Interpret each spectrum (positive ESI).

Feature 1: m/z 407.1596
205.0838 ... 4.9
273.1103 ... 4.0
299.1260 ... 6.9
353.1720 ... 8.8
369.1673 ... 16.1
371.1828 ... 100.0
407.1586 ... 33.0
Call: Ion C20H29ClNaO5+, likely [M+Na]+ of C20H29ClO5; structure open. Retention time: 7.8 min.

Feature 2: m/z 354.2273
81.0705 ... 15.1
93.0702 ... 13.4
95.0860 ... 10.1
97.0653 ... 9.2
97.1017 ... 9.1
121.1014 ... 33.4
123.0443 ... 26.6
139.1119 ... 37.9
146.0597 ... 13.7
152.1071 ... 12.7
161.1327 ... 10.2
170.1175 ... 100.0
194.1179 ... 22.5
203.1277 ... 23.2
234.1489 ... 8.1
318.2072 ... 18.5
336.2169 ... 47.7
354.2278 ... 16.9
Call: Ion C19H32NO5+, likely [M+H]+ of C19H31NO5; structure open. Retention time: 8.9 min.
Peaks: 354.2278: C19H32NO5+ (precursor); 318.2072: C19H28NO3+; 234.1489: C14H20NO2+; 203.1277: C10H19O4+; 194.1179: C11H16NO2+; 170.1175: C9H16NO2+; 161.1327: C12H17+; 152.1071: C9H14NO+; 146.0597: C9H8NO+; 139.1119: C9H15O+; 123.0443: C7H7O2+; 121.1014: C9H13+; 97.1017: C7H13+; 97.0653: C6H9O+; 95.0860: C7H11+; 93.0702: C7H9+; 81.0705: C6H9+

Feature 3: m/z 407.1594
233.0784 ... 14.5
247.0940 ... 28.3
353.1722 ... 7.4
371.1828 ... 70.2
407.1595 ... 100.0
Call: Ion C20H29ClNaO5+, likely [M+Na]+ of C20H29ClO5; structure open. Retention time: 8.6 min.
Peaks: 407.1595: C20H29ClNaO5+ (precursor); 371.1828: C20H28NaO5+; 247.0940: C12H16NaO4+; 233.0784: C11H14NaO4+

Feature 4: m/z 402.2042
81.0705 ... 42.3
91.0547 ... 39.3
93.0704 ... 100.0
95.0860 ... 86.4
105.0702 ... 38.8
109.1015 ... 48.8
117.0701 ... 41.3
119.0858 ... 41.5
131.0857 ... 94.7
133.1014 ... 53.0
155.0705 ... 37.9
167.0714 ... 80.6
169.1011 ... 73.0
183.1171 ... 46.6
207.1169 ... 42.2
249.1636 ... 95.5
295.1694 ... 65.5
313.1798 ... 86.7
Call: Ion C20H33ClNO5+, likely [M+NH4]+ of C20H29ClO5; structure open. Another ion of the same compound would help confirm this. Retention time: 8.6 min.
Peaks: 249.1636: C19H21+; 207.1169: C16H15+; 183.1171: C14H15+; 169.1011: C13H13+; 167.0714: C9H11O3+; 155.0705: C8H11O3+; 133.1014: C10H13+; 131.0857: C10H11+; 119.0858: C9H11+; 117.0701: C9H9+; 109.1015: C8H13+; 105.0702: C8H9+; 95.0860: C7H11+; 93.0704: C7H9+; 91.0547: C7H7+; 81.0705: C6H9+

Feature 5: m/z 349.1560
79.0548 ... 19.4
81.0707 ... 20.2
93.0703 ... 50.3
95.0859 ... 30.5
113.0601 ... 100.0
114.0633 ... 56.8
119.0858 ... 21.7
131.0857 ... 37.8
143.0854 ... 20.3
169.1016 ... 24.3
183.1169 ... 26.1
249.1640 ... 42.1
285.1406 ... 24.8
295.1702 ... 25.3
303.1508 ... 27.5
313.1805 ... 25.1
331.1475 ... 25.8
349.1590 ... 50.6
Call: Mass differences fit H2O to 331.1475, HCl to 313.1805, CH2O2 to 303.1508, CH2O2 + H2O to 285.1406. Low-mass fragments fit 169.1016 C13H13+, 131.0857 C10H11+, 119.0858 C9H11+, 113.0601 C6H9O2+, 95.0859 C7H11+, 93.0703 C7H9+, 79.0548 C6H7+. Retention time: 8.6 min.

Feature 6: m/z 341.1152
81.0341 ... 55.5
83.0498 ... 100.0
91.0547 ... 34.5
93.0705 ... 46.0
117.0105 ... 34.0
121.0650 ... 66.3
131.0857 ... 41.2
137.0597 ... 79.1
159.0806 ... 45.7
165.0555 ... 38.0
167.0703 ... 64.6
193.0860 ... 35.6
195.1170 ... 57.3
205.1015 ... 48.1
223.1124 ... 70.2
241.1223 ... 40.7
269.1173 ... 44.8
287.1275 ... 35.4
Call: Candidate ion formulas, none certain: C17H22ClO5+ (96% of fragment height). Top candidate: [M+H]+ of C17H21ClO5. If C17H22ClO5+: fragment formulas: 269.1173 C17H17O3+, 241.1223 C16H17O2+, 223.1124 C16H15O+, 205.1015 C16H13+, 195.1170 C15H15+, 193.0860 C11H13O3+, 167.0703 C9H11O3+, 165.0555 C9H9O3+, 159.0806 C11H11O+, 137.0597 C8H9O2+, 131.0857 C10H11+, 121.0650 C8H9O+, 117.0105 C5H6ClO+, 93.0705 C7H9+, 91.0547 C7H7+, 83.0498 C5H7O+, 81.0341 C5H5O+. Retention time: 7.7 min.

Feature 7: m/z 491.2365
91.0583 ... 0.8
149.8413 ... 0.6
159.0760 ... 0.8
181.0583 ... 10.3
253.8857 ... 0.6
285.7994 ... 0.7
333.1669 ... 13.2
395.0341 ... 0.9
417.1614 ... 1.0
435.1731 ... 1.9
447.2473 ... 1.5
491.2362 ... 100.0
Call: Mass differences fit CO2 to 447.2473. Candidate ion formulas, none certain: C23H36N2NaO8+ (52% of fragment height). Retention time: 8.6 min.

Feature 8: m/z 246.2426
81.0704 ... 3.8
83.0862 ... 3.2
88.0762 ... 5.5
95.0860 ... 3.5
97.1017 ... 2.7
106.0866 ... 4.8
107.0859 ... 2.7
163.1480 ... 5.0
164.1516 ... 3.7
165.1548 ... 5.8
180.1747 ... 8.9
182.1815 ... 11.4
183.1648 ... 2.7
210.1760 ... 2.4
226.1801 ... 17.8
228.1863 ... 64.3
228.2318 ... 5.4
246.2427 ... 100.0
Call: Best ion formula, uncertain: C14H32NO2+. The call may need more than this one scan. Retention time: 7.4 min.

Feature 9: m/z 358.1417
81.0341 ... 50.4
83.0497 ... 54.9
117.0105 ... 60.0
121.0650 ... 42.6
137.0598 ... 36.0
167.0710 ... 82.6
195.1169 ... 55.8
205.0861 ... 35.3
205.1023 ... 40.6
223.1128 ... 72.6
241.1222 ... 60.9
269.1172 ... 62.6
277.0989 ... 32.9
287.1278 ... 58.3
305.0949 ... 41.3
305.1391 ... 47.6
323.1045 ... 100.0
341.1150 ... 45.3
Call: Mass differences fit NH3 to 341.1150, H2O + NH3 to 323.1045. Candidate ion formulas, none certain: C16H25NO6P+ (84% of fragment height). If C16H25NO6P+: fragment formulas: 341.1150 C16H22O6P+, 323.1045 C16H20O5P+, 305.0949 C16H18O4P+, 277.0989 C15H18O3P+, 205.0861 C12H13O3+, 195.1169 C15H15+, 167.0710 C9H11O3+, 137.0598 C8H9O2+, 121.0650 C8H9O+, 83.0497 C5H7O+, 81.0341 C5H5O+. Retention time: 7.8 min.

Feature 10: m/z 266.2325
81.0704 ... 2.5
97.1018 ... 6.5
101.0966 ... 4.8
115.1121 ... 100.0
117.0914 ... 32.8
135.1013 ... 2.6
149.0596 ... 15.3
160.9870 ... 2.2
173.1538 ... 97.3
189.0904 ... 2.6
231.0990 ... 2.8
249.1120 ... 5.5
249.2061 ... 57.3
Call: [M+NH4]+ of C13H28O4, probably Tri(propylene glycol) butyl ether, CCCCOCC(C)OCC(C)OCC(C)O. Likely class: Organooxygen compounds. Retention time: 8.0 min.
Candidates for C13H28O4 [M+NH4]+, with the chance of each: Tri(propylene glycol) butyl ether, CCCCOCC(C)OCC(C)OCC(C)O 70%; 3-[3-(3-butoxypropoxy)propoxy]propan-1-ol, CCCCOCCCOCCCOCCCO 8%; none of these 22%
Peaks: 249.2061: C13H29O4+; 173.1538: C10H21O2+; 117.0914: C6H13O2+; 115.1121: C7H15O+; 101.0966: C6H13O+; 97.1018: C7H13+

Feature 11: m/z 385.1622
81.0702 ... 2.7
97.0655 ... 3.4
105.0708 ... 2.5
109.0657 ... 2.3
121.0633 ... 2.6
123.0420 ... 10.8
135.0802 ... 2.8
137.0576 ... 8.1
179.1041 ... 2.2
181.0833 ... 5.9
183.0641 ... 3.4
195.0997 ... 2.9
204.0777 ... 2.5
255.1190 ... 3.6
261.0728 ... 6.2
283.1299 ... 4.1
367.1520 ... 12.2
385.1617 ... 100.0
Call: Ion C20H26NaO6+, likely [M+Na]+ of C20H26O6; structure open. Retention time: 7.3 min.
Candidates for C20H26O6 [M+Na]+, with the chance of each: Pestaphilone I, CC(=CC(C)(O)C1=CC2=CC(=O)C(C)(O)C(O)C2=CO1)C1OCCC1C 9%; Enmein, C=C1C(=O)C23CC1CCC2C12COC(O)C1C(C)(C)C(O)CC2OC3=O 5%; C=C(C)C1CCC2=CC3(CC(C)(O)CC(=O)C(O3)C(C)C(=O)C1)OC2=O 5%; none of these 81%
Peaks: 385.1617: C20H26NaO6+ (precursor); 367.1520: C20H24NaO5+; 195.0997: C9H16NaO3+; 183.0641: C7H12NaO4+; 181.0833: C8H14NaO3+; 179.1041: C9H16NaO2+; 137.0576: C6H10NaO2+; 135.0802: C9H11O+; 123.0420: C5H8NaO2+; 121.0633: C6H10NaO+; 109.0657: C7H9O+; 105.0708: C8H9+; 97.0655: C6H9O+; 81.0702: C6H9+

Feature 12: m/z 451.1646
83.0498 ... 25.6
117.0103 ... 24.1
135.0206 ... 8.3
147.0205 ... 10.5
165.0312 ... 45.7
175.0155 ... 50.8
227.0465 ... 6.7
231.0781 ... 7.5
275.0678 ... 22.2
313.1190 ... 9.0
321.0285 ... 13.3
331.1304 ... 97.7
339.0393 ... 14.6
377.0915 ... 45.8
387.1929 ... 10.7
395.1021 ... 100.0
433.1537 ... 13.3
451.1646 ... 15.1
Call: Best ion formula, uncertain: C19H33O8P2+. Retention time: 7.9 min.
Peaks: 451.1646: C19H33O8P2+ (precursor); 395.1021: C15H25O8P2+; 377.0915: C15H23O7P2+; 339.0393: C11H17O8P2+; 231.0781: C10H16O4P+; 227.0465: C10H12O4P+; 175.0155: C6H8O4P+; 165.0312: C5H10O4P+; 147.0205: C5H8O3P+; 135.0206: C4H8O3P+; 83.0498: C5H7O+

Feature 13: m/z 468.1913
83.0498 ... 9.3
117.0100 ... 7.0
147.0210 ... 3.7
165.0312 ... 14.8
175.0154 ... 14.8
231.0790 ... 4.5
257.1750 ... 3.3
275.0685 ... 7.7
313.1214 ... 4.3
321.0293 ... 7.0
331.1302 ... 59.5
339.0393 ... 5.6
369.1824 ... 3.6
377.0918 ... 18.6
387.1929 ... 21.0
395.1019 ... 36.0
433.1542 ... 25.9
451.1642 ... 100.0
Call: Mass differences fit H2O + NH3 to 433.1542. Low-mass fragments fit 83.0498 C5H7O+. Retention time: 8.3 min.

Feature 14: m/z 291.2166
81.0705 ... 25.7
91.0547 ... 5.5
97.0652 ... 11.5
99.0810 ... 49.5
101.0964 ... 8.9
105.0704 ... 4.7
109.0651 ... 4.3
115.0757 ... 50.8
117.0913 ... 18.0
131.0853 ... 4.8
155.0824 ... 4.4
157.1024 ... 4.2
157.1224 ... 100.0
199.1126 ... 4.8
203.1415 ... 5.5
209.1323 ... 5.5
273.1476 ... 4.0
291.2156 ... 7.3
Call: Ion C15H31O5+, likely [M+H]+ of C15H30O5; structure open. Retention time: 7.3 min.
Peaks: 291.2156: C15H31O5+ (precursor); 157.1224: C9H17O2+; 157.1024: C12H13+; 131.0853: C10H11+; 117.0913: C6H13O2+; 115.0757: C6H11O2+; 109.0651: C7H9O+; 105.0704: C8H9+; 101.0964: C6H13O+; 99.0810: C6H11O+; 97.0652: C6H9O+; 91.0547: C7H7+; 81.0705: C6H9+

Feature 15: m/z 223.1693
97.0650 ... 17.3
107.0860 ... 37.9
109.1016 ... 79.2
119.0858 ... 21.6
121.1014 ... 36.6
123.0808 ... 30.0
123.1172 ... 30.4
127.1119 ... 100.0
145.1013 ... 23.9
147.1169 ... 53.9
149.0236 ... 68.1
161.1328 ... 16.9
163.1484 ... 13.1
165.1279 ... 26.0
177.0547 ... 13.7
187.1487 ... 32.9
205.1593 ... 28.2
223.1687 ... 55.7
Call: Ion C14H23O2+, likely [M+H]+ of C14H22O2; structure open. Retention time: 7.6 min.
Peaks: 223.1687: C14H23O2+ (precursor); 205.1593: C14H21O+; 187.1487: C14H19+; 165.1279: C11H17O+; 163.1484: C12H19+; 161.1328: C12H17+; 147.1169: C11H15+; 145.1013: C11H13+; 127.1119: C8H15O+; 123.1172: C9H15+; 123.0808: C8H11O+; 121.1014: C9H13+; 119.0858: C9H11+; 109.1016: C8H13+; 107.0860: C8H11+; 97.0650: C6H9O+

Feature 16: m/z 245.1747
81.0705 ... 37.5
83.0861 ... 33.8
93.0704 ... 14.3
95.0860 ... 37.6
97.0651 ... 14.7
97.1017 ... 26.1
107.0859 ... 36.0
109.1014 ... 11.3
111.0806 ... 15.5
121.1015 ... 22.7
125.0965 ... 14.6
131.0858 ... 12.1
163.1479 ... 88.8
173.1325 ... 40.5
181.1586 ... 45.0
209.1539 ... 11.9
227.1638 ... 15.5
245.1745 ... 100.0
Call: Tentatively Brassylic acid, O=C(O)CCCCCCCCCCCC(=O)O or a related isomer (C13H24O4, [M+H]+). Likely class: Fatty Acyls. Retention time: 8.6 min.
Candidates for C13H24O4 [M+H]+, with the chance of each: Brassylic acid, O=C(O)CCCCCCCCCCCC(=O)O 62%; none of these 38%
Peaks: 245.1745: C13H25O4+ (precursor); 209.1539: C13H21O2+; 181.1586: C12H21O+; 173.1325: C13H17+; 163.1479: C12H19+; 131.0858: C10H11+; 125.0965: C8H13O+; 121.1015: C9H13+; 111.0806: C7H11O+; 109.1014: C8H13+; 107.0859: C8H11+; 97.1017: C7H13+; 97.0651: C6H9O+; 95.0860: C7H11+; 93.0704: C7H9+; 83.0861: C6H11+; 81.0705: C6H9+

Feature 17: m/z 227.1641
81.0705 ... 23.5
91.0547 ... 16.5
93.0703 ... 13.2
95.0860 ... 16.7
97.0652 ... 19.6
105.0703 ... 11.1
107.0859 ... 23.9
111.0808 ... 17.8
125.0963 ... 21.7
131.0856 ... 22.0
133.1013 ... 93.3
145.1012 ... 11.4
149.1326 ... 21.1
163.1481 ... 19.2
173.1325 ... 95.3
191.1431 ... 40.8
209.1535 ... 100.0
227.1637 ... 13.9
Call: Ion C13H23O3+, likely [M+H]+ of C13H22O3; structure open. Retention time: 8.2 min.
Candidates for C13H22O3 [M+H]+, with the chance of each: tridecane-2,7,12-trione, CC(=O)CCCCC(=O)CCCCC(C)=O 21%; none of these 79%
Peaks: 227.1637: C13H23O3+ (precursor); 209.1535: C13H21O2+; 191.1431: C13H19O+; 173.1325: C13H17+; 163.1481: C12H19+; 149.1326: C11H17+; 145.1012: C11H13+; 133.1013: C10H13+; 131.0856: C10H11+; 125.0963: C8H13O+; 111.0808: C7H11O+; 107.0859: C8H11+; 105.0703: C8H9+; 97.0652: C6H9O+; 95.0860: C7H11+; 93.0703: C7H9+; 91.0547: C7H7+; 81.0705: C6H9+

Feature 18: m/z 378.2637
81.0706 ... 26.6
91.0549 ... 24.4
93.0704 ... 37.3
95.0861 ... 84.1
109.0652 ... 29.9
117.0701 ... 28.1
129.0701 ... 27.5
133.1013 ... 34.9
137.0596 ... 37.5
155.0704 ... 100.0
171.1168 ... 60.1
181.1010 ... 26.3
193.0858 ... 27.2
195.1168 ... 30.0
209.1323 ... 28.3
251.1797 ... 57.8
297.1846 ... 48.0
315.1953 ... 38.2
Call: Ion C22H36NO4+, likely [M+NH4]+ of C22H32O4; structure open. Retention time: 9.0 min.
Candidates for C22H32O4 [M+NH4]+, with the chance of each: Iloprost, CC#CCC(C)C(O)C=CC1C(O)CC2CC(=CCCCC(=O)O)CC21 15%; none of these 85%
Peaks: 251.1797: C19H23+; 195.1168: C15H15+; 193.0858: C11H13O3+; 181.1010: C14H13+; 171.1168: C13H15+; 155.0704: C8H11O3+; 137.0596: C8H9O2+; 133.1013: C10H13+; 129.0701: C10H9+; 117.0701: C9H9+; 109.0652: C7H9O+; 95.0861: C7H11+; 93.0704: C7H9+; 91.0549: C7H7+; 81.0706: C6H9+

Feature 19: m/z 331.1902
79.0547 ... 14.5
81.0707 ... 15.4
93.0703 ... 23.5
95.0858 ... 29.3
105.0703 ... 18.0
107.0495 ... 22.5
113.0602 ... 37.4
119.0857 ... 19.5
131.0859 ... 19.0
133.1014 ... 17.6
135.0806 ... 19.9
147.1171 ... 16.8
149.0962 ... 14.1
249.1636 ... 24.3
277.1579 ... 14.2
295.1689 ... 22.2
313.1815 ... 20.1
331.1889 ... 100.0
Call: Mass differences fit H2O to 313.1815, 2 H2O to 295.1689. Low-mass fragments fit 149.0962 C10H13O+, 147.1171 C11H15+, 135.0806 C9H11O+, 133.1014 C10H13+, 131.0859 C10H11+, 119.0857 C9H11+, 113.0602 C6H9O2+, 107.0495 C7H7O+, 105.0703 C8H9+, 95.0858 C7H11+, 93.0703 C7H9+, 79.0547 C6H7+. Retention time: 8.6 min.

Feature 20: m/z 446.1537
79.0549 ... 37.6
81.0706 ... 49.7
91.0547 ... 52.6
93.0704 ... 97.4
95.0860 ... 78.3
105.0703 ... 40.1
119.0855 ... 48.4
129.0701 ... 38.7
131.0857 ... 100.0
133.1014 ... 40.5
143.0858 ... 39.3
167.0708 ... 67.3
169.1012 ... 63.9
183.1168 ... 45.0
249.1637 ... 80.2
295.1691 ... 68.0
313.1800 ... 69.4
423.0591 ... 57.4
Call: Low-mass fragments fit 169.1012 C13H13+, 167.0708 C9H11O3+, 143.0858 C11H11+, 133.1014 C10H13+, 131.0857 C10H11+, 129.0701 C10H9+, 119.0855 C9H11+, 105.0703 C8H9+, 95.0860 C7H11+, 93.0704 C7H9+, 91.0547 C7H7+, 81.0706 C6H9+, 79.0549 C6H7+. Possible markers: 91.0547 (benzyl or tropylium). Candidate ion formulas, none certain: C25H24N3O3S+ (89% of fragment height). Retention time: 8.8 min.

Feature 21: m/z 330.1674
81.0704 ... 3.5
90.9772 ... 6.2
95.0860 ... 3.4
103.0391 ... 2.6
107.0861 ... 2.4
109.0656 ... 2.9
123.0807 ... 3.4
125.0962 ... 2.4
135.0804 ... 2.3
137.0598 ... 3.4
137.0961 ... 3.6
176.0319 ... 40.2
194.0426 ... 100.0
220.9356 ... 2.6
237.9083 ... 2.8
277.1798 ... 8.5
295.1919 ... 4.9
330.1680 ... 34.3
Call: Best ion formula, uncertain: C17H25NNaO4+. Retention time: 8.9 min.
Peaks: 330.1680: C17H25NNaO4+ (precursor); 277.1798: C17H25O3+; 194.0426: C7H9NNaO4+; 176.0319: C7H7NNaO3+

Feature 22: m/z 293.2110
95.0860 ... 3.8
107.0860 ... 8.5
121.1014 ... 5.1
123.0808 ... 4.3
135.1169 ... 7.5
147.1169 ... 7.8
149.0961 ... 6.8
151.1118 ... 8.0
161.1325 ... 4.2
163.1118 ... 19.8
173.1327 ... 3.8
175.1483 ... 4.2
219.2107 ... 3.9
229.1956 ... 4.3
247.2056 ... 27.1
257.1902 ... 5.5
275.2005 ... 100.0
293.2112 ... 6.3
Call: Ion C18H29O3+, likely [M+H]+ of C18H28O3; structure open. Retention time: 8.5 min.
Candidates for C18H28O3 [M+H]+, with the chance of each: FA 18:4+1O, CCC=CCC1C(=O)C=CC1CCCCCCCC(=O)O 8%; 10-OPDA, CCC=CCC1C=CC(=O)C1CCCCCCCC(=O)O 5%; none of these 87%
Peaks: 293.2112: C18H29O3+ (precursor); 275.2005: C18H27O2+; 257.1902: C18H25O+; 247.2056: C17H27O+; 229.1956: C17H25+; 175.1483: C13H19+; 163.1118: C11H15O+; 161.1325: C12H17+; 151.1118: C10H15O+; 149.0961: C10H13O+; 147.1169: C11H15+; 135.1169: C10H15+; 123.0808: C8H11O+; 121.1014: C9H13+; 107.0860: C8H11+

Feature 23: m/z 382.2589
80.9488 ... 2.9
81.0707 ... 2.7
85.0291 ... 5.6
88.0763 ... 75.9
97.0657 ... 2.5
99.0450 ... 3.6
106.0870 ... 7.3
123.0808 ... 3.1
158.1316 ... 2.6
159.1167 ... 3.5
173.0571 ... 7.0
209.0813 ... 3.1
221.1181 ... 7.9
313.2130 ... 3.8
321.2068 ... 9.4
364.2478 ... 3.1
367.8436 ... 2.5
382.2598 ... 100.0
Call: Ion C21H36NO5+, likely [M+H]+ of C21H35NO5; structure open. Retention time: 7.7 min.
Peaks: 382.2598: C21H36NO5+ (precursor); 321.2068: C19H29O4+; 221.1181: C13H17O3+; 209.0813: C11H13O4+; 159.1167: C12H15+; 123.0808: C8H11O+; 106.0870: C4H12NO2+; 99.0450: C5H7O2+; 88.0763: C4H10NO+; 85.0291: C4H5O2+

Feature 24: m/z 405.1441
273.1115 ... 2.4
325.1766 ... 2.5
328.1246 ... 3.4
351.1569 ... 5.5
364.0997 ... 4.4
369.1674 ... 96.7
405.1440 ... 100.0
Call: Best ion formula, uncertain: C20H27ClNaO5+. Retention time: 7.8 min.
Peaks: 405.1440: C20H27ClNaO5+ (precursor); 369.1674: C20H26NaO5+

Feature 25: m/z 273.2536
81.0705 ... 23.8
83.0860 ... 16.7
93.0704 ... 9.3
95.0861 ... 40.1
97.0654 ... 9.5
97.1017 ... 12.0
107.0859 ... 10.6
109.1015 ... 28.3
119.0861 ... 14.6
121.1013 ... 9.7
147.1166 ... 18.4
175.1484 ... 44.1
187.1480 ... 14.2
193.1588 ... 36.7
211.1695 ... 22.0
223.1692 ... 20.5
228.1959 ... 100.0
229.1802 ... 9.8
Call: Mass differences fit C2H7N to 228.1959. Low-mass fragments fit 97.1017 C7H13+, 83.0860 C6H11+. Candidate ion formulas, none certain: C15H33N2O2+ (60% of fragment height). Retention time: 8.3 min.

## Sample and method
Source: Pseudo-nitzschia multiseries
Acquired on: Q Exactive
Sample: material: cell extract; method: Q Exactive, positive mode, top5 DDA; extract: 20% methanol
Study: Pseudonitzschia Cell Extracts 191228
Tags: Pseudo-Nitzschia, Metabolomics, GNPS
